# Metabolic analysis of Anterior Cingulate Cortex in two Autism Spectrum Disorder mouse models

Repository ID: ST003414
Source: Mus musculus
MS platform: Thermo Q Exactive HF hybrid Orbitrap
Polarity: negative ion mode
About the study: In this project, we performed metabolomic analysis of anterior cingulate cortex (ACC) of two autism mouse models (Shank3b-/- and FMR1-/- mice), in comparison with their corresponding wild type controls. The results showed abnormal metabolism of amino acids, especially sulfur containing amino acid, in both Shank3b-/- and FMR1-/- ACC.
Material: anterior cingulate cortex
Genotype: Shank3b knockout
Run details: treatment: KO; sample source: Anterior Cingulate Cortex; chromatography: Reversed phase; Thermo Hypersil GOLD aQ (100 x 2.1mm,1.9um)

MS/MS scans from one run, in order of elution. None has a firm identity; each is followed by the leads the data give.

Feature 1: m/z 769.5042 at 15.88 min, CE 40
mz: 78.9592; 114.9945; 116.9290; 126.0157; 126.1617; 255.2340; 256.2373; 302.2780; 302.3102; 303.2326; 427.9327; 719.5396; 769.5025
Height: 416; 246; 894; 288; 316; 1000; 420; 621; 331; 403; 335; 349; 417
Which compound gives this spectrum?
Ion formula C42H74O10P-; adduct and structure open. This scan alone may not settle the call.

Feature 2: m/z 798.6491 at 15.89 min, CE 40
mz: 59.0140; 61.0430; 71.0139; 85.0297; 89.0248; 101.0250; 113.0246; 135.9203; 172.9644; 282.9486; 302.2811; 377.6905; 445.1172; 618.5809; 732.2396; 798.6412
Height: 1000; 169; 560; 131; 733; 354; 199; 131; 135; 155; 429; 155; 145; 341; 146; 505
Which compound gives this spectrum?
No confident match or formula.

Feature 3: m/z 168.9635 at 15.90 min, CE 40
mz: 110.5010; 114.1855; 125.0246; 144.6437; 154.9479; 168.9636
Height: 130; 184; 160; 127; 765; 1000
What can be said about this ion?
Likely inorganic or metal-containing ion. This scan alone may not settle the call.

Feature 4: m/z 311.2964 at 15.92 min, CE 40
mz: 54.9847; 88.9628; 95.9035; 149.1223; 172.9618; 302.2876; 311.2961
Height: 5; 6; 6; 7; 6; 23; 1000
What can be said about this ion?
Tentative composition C20H39O2-.

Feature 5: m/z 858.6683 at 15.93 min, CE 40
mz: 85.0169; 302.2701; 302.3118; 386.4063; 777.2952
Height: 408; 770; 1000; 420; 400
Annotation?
Tentative composition C48H92NO11-. This scan alone may not settle the call. Some main peaks are unassigned, so the spectrum may be mixed.

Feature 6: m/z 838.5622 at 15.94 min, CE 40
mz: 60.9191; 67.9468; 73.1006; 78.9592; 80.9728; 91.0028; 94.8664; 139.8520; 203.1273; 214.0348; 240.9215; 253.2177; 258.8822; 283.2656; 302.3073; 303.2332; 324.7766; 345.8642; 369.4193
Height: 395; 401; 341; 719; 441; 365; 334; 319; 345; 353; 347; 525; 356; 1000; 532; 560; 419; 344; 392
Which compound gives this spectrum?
Likely formula C45H80NO8P ([M+HCOO]-, ion C46H81NO10P-).

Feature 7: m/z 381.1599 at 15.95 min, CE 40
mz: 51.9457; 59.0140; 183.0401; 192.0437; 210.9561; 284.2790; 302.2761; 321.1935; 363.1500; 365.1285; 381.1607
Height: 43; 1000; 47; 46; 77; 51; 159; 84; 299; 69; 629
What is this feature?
Ranked ion formulas (unconfirmed): C16H29O8S- (score 0.82, explains 71%). If right, neutral C16H30O8S, [M-H]-. Under C16H29O8S-: peaks explained: 365.1285 C15H25O8S-, 363.1500 C16H27O7S-, 321.1935 C15H29O7-, 210.9561 C4H3O8S-, 59.0140 C2H3O2-. The spectrum may be mixed.

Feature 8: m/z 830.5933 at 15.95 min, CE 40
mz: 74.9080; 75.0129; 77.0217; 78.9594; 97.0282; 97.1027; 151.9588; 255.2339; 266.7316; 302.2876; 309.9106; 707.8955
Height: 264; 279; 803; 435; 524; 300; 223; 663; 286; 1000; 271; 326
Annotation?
Tentative composition C45H85NO10P-.

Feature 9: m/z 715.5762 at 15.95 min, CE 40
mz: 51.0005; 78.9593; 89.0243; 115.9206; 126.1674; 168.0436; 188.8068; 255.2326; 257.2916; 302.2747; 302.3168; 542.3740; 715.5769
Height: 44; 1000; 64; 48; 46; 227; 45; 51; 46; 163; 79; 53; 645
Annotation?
Likely the lipid SM 35:1;O2 (C40H81N2O6P, [M-H]-).
Peaks:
78.9593: O3P-
89.0243: C3H5O3-
168.0436: C4H11NO4P-
715.5769: C40H80N2O6P- precursor

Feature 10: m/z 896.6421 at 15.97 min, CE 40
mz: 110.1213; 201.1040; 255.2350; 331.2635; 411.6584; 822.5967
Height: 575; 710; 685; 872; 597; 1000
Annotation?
Tentative composition C50H91NO10P-.

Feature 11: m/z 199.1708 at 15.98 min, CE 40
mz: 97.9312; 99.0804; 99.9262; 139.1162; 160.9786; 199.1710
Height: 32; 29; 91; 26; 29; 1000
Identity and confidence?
Ion formula C12H23O2-; adduct and structure open.

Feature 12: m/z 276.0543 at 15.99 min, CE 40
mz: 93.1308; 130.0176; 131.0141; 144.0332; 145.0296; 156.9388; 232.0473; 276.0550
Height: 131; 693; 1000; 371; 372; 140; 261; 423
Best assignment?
Ranked ion formulas (unconfirmed): C13H11ClN3O2- (score 0.10, explains 71%).

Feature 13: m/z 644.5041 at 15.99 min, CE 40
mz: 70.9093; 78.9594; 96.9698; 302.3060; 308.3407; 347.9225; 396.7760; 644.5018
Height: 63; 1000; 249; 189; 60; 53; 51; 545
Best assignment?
Likely formula C36H72NO6P ([M-H]-, ion C36H71NO6P-).
Peaks:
78.9594: O3P-
96.9698: H2O4P-
644.5018: C36H71NO6P- precursor

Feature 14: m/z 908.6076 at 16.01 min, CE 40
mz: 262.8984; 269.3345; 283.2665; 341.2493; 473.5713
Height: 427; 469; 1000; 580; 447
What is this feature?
Ion formula C50H87NO11P-; adduct and structure open. This scan alone may not settle the call.

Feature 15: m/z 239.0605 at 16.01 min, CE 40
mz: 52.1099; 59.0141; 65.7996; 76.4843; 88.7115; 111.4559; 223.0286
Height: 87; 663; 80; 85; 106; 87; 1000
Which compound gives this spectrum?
Tentative composition C8H15O6S-. The spectrum may be mixed.
Peaks:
59.0141: C2H3O2-
223.0286: C7H11O6S- (CH4 lost)

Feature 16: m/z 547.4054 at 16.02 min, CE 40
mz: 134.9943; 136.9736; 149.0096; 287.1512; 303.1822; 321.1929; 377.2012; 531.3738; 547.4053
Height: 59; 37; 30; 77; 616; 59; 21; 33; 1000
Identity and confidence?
Ranked ion formulas (unconfirmed): C30H59O6S- (score 0.53, explains 65%). If right, neutral C30H60O6S, [M-H]-. Under C30H59O6S-: main product ions: 531.3738 C29H55O6S-, 303.1822 C15H27O6-, 287.1512 C14H23O6-, 149.0096 C4H5O6-, 134.9943 C3H3O6-.

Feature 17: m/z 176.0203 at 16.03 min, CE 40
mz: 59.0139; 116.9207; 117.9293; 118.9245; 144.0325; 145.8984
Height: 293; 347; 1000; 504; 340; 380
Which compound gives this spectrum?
Likely inorganic or metal-containing ion.

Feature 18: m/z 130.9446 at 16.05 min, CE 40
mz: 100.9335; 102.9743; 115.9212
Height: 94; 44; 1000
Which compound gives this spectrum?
Likely inorganic or metal-containing ion. This scan alone may not settle the call.

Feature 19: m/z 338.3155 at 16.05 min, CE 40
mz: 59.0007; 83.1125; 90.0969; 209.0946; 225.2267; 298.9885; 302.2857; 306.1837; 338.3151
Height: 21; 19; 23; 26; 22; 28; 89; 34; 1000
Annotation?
Tentative composition C22H41O2-. What was isolated is the M+1 isotope of that ion.
